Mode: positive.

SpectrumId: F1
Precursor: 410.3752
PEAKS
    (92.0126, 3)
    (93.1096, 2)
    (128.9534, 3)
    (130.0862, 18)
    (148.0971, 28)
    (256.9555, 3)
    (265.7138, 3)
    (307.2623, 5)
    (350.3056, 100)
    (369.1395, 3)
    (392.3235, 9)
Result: Candidate ion formulas, none certain: C24H48N3O2+, score 0.17. By mass alone: 148.0971 C6H14NO3+. RT 1235 s.

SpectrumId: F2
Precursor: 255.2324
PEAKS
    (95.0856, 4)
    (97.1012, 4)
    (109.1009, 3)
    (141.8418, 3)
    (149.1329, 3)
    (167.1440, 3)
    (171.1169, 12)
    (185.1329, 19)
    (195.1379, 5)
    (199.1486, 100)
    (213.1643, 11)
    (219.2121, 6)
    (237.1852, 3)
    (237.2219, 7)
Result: Tentative composition C16H31O2+. RT 1261 s.

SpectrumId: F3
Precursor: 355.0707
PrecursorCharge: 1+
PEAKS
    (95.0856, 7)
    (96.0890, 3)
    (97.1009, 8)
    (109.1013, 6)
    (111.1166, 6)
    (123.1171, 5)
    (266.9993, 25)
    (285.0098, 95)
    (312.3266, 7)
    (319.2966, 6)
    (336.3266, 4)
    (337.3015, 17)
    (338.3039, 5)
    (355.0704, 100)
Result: Likely siloxane background ion. A better scan would help confirm this. (p = 0.93). RT 1253 s.

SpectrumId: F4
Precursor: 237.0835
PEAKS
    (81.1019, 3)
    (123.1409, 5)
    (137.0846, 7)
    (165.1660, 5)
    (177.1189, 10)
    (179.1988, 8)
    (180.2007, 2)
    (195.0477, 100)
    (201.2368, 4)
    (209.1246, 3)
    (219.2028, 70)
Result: Probably not a sample metabolite as such: calcium adduct ion, CaC8H21O3S+. A better scan would help confirm this. (p = 0.91). RT 1289 s.

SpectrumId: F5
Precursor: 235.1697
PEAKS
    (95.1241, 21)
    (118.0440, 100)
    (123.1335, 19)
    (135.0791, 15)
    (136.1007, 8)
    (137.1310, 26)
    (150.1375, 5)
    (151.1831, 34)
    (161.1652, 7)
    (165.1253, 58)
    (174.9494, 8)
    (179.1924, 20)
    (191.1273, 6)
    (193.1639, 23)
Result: Tentative composition C15H23O2+. A better scan would help confirm this. Some main peaks are unassigned, so the spectrum may be mixed. RT 1264 s.

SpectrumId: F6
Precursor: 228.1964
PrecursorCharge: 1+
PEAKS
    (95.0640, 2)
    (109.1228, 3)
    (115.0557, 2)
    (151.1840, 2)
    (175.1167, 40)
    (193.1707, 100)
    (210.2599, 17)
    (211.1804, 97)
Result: Ion formula C13H26NO2+; adduct and structure open. A better scan would help confirm this. Some main peaks are unassigned, so the spectrum may be mixed. RT 1224 s.

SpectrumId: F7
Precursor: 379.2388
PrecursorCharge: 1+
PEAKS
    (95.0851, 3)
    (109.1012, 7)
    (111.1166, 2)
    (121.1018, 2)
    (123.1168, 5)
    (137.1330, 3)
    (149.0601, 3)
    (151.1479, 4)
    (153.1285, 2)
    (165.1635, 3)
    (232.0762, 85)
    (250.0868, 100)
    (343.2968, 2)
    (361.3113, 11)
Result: [M+NH4]+ of C24H27NO2, probably Octocrylene, CCCCC(CC)COC(=O)C(C#N)=C(c1ccccc1)c1ccccc1. Likely class: Benzene and substituted derivatives. (p = 0.71). RT 1203 s.
Possible structures for C24H27NO2 [M+NH4]+ (probability): Octocrylene, CCCCC(CC)COC(=O)C(C#N)=C(c1ccccc1)c1ccccc1: 0.71; octan-2-yl 2-cyano-3,3-diphenylprop-2-enoate, CCCCCCC(C)OC(=O)C(C#N)=C(c1ccccc1)c1ccccc1: 0.14; octyl 2-cyano-3,3-diphenylprop-2-enoate, CCCCCCCCOC(=O)C(C#N)=C(c1ccccc1)c1ccccc1: 0.03; not listed: 0.12
Fragment ions: 109.1012 = C8H13+; 123.1168 = C9H15+; 151.1479 = C11H19+; 250.0868 = C16H12NO2+

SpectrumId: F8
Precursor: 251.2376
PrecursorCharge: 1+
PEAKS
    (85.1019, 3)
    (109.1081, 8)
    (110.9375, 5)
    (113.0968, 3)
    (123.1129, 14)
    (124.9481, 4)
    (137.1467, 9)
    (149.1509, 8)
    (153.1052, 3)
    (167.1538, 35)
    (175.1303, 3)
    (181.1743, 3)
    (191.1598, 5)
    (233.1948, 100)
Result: Ion formula C17H31O+; adduct and structure open. A better scan would help confirm this. Some main peaks are unassigned, so the spectrum may be mixed. RT 1260 s.

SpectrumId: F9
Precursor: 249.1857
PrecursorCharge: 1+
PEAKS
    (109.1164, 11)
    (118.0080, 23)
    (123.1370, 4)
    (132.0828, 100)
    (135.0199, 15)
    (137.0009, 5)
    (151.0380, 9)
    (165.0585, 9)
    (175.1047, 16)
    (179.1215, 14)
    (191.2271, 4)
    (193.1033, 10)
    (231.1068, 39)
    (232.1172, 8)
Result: Ion formula C16H25O2+; adduct and structure open. A better scan would help confirm this. Some main peaks are unassigned, so the spectrum may be mixed. RT 1242 s.

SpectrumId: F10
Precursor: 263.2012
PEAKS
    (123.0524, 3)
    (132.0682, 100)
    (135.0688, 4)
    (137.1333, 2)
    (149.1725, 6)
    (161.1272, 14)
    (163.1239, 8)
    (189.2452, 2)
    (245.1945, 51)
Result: Ion formula C17H27O2+; adduct and structure open. A better scan would help confirm this. Some main peaks are unassigned, so the spectrum may be mixed. RT 1246 s.

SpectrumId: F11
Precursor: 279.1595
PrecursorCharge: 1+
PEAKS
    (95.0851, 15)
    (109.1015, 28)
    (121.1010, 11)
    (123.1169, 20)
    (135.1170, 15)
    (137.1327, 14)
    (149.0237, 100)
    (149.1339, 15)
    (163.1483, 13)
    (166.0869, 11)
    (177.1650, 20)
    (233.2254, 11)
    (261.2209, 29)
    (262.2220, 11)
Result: Ion C16H23O4+, likely [M+H]+ of C16H22O4; structure open. Likely class: Benzene and substituted derivatives. (p = 0.86). RT 1239 s.
Possible structures for C16H22O4 [M+H]+ (probability): Dibutyl phthalate, CCCCOC(=O)c1ccccc1C(=O)OCCCC: 0.13; Diisobutyl phthalate, CC(C)COC(=O)c1ccccc1C(=O)OCC(C)C: 0.03; not listed: 0.84
Fragment ions: 95.0851 = C7H11+; 109.1015 = C8H13+; 121.1010 = C9H13+; 123.1169 = C9H15+; 135.1170 = C10H15+; 137.1327 = C10H17+; 149.0237 = C8H5O3+; 163.1483 = C12H19+

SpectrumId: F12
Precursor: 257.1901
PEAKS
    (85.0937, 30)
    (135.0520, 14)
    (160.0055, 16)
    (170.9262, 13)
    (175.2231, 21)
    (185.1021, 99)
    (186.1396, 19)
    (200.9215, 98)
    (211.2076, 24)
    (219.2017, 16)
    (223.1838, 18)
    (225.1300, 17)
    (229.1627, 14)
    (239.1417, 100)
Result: Ion formula C18H25O+; adduct and structure open. A better scan would help confirm this. Some main peaks are unassigned, so the spectrum may be mixed. RT 1266 s.

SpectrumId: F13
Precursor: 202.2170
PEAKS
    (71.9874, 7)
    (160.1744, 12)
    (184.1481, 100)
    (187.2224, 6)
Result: Tentative composition C12H28NO+. Some main peaks are unassigned, so the spectrum may be mixed. RT 1280 s.

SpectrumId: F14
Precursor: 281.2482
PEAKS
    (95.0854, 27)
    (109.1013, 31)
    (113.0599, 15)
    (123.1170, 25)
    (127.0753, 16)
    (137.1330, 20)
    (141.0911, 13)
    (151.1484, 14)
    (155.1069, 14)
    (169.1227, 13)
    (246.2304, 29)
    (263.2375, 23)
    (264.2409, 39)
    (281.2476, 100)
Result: Ion formula C18H33O2+; adduct and structure open. (p = 0.99). RT 1254 s.
Fragment ions: 95.0854 = C7H11+; 109.1013 = C8H13+; 113.0599 = C6H9O2+; 123.1170 = C9H15+; 127.0753 = C7H11O2+; 137.1330 = C10H17+; 141.0911 = C8H13O2+; 151.1484 = C11H19+; 155.1069 = C9H15O2+; 169.1227 = C10H17O2+; 263.2375 = C18H31O+ (loss of H2O); 281.2476 = precursor

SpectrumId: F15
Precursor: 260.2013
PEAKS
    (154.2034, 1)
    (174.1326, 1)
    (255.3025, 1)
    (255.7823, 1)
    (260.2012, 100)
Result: Tentative composition C17H26NO+. RT 1291 s.

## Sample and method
Organism: Homo sapiens
Acquired on: LTQ Orbitrap Velos
This injection: material: primary lung fibroblasts; treatment: mock infection (no virus); method: lipidomics LC-MS/MS, positive mode, HSS T3, LTQ Orbitrap Velos; time: 12 h
Project: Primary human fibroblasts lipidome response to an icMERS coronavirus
